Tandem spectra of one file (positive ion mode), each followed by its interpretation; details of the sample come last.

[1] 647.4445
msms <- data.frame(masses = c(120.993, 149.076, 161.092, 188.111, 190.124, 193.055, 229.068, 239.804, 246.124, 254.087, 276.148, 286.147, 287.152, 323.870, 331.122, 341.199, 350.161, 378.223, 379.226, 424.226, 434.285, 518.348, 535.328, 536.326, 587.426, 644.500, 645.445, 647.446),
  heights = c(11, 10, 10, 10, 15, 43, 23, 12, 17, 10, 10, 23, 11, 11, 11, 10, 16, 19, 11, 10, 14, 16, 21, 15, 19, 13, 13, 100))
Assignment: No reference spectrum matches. Formula: undetermined. Losses from the precursor: C2H4O2 to 587.426. Small ions: 161.092 C6H13N2O3+. Retention 670 s.

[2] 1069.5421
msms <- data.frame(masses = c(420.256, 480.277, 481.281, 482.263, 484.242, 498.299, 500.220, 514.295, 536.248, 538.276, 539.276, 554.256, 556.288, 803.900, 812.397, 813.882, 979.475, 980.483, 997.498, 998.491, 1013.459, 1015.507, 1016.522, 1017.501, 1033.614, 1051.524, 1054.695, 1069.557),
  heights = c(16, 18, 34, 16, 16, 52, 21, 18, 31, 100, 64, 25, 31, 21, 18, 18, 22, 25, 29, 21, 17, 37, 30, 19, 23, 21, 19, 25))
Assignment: Best ion formula, uncertain: C52H90KN2O14S2+. Another ion of the same compound would help confirm this. Retention 268 s.

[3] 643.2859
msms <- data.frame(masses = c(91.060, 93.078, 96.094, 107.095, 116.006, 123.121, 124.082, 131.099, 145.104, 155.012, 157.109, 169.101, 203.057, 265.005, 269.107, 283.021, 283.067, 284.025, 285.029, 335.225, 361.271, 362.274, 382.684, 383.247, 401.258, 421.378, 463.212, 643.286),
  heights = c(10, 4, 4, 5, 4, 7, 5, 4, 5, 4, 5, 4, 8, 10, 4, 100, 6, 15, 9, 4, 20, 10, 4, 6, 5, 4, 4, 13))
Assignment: Tentatively the lipid LPI 20:4 (C29H49O12P, [M+Na]+). Retention 383 s.
Fragment ions: 643.286 precursor; 361.271 C21H38NaO3+; 169.101 C13H13+

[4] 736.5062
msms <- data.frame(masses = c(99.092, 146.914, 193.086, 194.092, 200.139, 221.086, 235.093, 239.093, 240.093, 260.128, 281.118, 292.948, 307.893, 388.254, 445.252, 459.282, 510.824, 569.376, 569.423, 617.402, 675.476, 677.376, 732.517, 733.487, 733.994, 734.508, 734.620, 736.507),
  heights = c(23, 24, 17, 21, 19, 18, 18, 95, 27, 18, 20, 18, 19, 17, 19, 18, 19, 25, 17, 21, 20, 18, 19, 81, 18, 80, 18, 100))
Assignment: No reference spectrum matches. Formula: undetermined. Small ions: 99.092 C5H11N2+. Retention 668 s.

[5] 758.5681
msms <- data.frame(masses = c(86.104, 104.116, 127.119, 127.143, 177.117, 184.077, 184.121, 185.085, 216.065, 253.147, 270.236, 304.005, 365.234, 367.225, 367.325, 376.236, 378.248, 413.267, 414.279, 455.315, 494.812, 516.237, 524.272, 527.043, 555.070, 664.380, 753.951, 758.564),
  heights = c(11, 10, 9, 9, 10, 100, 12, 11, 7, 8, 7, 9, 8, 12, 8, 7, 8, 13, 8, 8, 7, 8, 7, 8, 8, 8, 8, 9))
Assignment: The ion is C42H81NO8P+. Retention 417 s.

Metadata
Organism or sample type: Mus musculus
Acquired on: maXis
Sex: female
Extract: ethanol-water (9:1)
Method: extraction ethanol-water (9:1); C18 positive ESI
Health: healthy
Genotype: germ free
Dataset: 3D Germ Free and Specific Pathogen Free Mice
Keywords: mouse
Accession: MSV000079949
